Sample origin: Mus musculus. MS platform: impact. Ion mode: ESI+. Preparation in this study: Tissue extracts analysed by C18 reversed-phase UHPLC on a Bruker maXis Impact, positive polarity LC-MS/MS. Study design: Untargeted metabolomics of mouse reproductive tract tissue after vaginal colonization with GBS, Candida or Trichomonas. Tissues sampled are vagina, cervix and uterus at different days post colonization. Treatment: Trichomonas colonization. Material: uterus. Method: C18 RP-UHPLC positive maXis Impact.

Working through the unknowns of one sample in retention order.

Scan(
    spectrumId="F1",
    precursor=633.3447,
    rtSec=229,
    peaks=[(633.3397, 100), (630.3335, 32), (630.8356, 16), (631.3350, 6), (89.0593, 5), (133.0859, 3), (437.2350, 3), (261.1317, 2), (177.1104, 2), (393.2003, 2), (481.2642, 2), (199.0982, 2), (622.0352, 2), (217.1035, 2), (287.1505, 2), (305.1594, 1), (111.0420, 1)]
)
Fragments with one fitting formula: 133.0859 C6H13O3+, 89.0593 C4H9O2+.

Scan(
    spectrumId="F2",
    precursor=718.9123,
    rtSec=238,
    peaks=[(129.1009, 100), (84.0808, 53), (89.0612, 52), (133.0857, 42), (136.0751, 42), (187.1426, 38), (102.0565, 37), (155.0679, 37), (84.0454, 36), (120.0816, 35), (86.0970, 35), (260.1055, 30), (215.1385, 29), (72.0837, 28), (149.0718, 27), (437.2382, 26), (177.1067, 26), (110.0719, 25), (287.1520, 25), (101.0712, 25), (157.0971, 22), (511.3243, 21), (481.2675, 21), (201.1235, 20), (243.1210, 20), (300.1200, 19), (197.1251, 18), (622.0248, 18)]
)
Fragments with one fitting formula: 157.0971 C7H13N2O2+, 133.0857 C6H13O3+, 101.0712 C4H9N2O+, 86.0970 C5H12N+, 84.0808 C5H10N+. Often a marker: 133.0857 (polyethylene glycol unit), 86.0970 (leucine or isoleucine immonium), 84.0808 (lysine or pipecolate immonium); isomers are possible.

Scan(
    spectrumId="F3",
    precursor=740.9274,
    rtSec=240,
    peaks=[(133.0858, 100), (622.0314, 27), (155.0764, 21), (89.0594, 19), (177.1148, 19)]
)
Fragments with one fitting formula: 133.0858 C6H13O3+, 89.0594 C4H9O2+. Often a marker: 133.0858 (polyethylene glycol unit), 89.0594 (polyethylene glycol unit); isomers are possible.

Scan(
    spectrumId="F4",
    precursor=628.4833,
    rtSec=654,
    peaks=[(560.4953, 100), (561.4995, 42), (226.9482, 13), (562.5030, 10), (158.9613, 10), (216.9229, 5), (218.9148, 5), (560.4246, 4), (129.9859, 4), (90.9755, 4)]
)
Ranked ion formulas (unconfirmed): C36H67N3NaO2S+, score 0.11.
